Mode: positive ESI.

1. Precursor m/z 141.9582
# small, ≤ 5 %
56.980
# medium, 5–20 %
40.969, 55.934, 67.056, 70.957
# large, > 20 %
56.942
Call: Likely inorganic or metal-containing ion. Confidence 0.80. Eluted at 12 s.

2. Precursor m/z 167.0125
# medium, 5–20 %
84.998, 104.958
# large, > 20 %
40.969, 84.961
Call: Likely inorganic or metal-containing ion. Confidence 0.80. Eluted at 12 s.

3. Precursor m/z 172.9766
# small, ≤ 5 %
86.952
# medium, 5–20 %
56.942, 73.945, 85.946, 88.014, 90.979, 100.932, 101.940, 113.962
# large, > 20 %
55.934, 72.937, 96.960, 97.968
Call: Likely inorganic or metal-containing ion. Confidence 0.80. Eluted at 13 s.

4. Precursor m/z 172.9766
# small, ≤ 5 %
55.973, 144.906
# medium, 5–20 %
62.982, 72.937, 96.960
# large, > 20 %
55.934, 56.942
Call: Likely inorganic or metal-containing ion. Confidence 0.80. Eluted at 13 s.

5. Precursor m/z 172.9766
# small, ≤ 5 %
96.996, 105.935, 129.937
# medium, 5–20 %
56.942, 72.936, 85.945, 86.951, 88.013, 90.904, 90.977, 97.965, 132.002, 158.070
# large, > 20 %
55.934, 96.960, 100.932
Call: Likely inorganic or metal-containing ion. Confidence 0.80. Eluted at 14 s.

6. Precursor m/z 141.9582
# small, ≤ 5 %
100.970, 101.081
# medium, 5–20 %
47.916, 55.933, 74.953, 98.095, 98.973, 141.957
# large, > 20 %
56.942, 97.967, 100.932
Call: Likely inorganic or metal-containing ion. Confidence 0.80. Eluted at 15 s.

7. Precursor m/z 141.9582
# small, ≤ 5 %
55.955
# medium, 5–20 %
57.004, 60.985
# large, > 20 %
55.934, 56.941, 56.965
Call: Likely inorganic or metal-containing ion. This scan alone may not settle the call. Confidence 0.74. Eluted at 16 s.

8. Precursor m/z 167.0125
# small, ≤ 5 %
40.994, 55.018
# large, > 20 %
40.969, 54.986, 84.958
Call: Likely inorganic or metal-containing ion. This scan alone may not settle the call. Confidence 0.77. Eluted at 16 s.

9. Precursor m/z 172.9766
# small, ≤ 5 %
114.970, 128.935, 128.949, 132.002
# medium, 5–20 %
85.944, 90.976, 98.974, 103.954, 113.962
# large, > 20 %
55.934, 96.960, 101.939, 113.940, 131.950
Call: Likely inorganic or metal-containing ion. Confidence 0.80. Eluted at 16 s.

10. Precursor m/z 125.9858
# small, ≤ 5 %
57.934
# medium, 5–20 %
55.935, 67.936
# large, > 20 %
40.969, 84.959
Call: Likely inorganic or metal-containing ion. Confidence 0.80. Eluted at 17 s.

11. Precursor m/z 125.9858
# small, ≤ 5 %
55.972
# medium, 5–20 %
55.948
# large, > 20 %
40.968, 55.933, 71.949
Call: Likely inorganic or metal-containing ion. This scan alone may not settle the call. Confidence 0.54. Eluted at 18 s.

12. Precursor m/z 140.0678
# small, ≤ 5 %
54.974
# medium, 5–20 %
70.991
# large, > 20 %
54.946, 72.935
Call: Composition C5H11NNaO2+; not identified further. Another ion of the same compound would help confirm this. Much of the strong signal is not assigned to this ion. Eluted at 19 s.

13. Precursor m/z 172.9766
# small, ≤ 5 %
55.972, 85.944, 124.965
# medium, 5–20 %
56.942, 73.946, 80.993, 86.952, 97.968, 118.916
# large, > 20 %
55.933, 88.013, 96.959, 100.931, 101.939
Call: Likely inorganic or metal-containing ion. Confidence 0.80. Eluted at 19 s.

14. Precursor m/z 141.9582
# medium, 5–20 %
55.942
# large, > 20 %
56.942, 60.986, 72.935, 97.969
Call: Likely inorganic or metal-containing ion. Confidence 0.80. Eluted at 21 s.

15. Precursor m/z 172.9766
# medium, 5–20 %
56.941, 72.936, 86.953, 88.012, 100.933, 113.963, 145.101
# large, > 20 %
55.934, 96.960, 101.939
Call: Likely inorganic or metal-containing ion. Confidence 0.80. Eluted at 22 s.

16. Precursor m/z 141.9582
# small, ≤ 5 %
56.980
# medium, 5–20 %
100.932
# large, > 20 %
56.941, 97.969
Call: Likely inorganic or metal-containing ion. Confidence 0.80. Eluted at 23 s.

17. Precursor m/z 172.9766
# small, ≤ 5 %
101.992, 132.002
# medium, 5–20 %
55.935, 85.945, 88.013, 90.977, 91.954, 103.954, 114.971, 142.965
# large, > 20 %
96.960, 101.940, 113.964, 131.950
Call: Likely inorganic or metal-containing ion. Confidence 0.80. Eluted at 25 s.

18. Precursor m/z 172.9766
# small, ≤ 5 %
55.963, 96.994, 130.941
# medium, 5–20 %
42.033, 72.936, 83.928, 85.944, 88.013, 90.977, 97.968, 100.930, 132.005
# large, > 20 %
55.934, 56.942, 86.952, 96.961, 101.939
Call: Likely inorganic or metal-containing ion. Confidence 0.80. Eluted at 25 s.

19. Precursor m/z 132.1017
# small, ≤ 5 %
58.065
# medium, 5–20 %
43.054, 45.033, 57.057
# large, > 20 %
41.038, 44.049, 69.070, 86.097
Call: [M+H]+ of C6H13NO2; a weak lead is Leucine, CC(C)CC(N)C(=O)O or something close to it. Likely class: Carboxylic acids and derivatives. Confidence 0.63. Eluted at 31 s.
Possible structures for C6H13NO2 [M+H]+ (probability): 0.63 Leucine, CC(C)CC(N)C(=O)O; 0.13 Isoleucine, CCC(C)C(N)C(=O)O; 0.24 something else

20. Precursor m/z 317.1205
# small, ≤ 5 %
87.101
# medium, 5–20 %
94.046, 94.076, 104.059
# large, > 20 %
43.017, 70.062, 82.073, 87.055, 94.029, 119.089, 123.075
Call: Best ion formula, uncertain: C12H22NaO8+. This scan alone may not settle the call. Much of the strong signal is not assigned to this ion. Eluted at 41 s.

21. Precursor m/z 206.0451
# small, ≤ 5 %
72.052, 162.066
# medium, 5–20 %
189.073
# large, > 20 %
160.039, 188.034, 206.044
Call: C10H8NO4+; most likely C10H7NO4 as [M+H]+. No structure assigned. Confidence 0.88. Eluted at 43 s.
Possible structures for C10H7NO4 [M+H]+ (probability): 0.22 xanthurenic acid, O=C(O)c1cc(O)c2cccc(O)c2n1; 0.05 O=C(O)c1cc(=O)[nH]c2ccc(O)cc12; 0.73 something else

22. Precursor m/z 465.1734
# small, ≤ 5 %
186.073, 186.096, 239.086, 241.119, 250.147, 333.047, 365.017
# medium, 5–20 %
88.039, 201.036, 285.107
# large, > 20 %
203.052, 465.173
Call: Best ion formula, uncertain: C21H30NaO10+. This scan alone may not settle the call. Confidence 0.79. Eluted at 44 s.

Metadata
Organism or sample type: Thapsia garganica
Preparation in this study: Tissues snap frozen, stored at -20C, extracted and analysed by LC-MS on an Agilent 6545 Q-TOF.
Study: Thapsia Chemical Defense
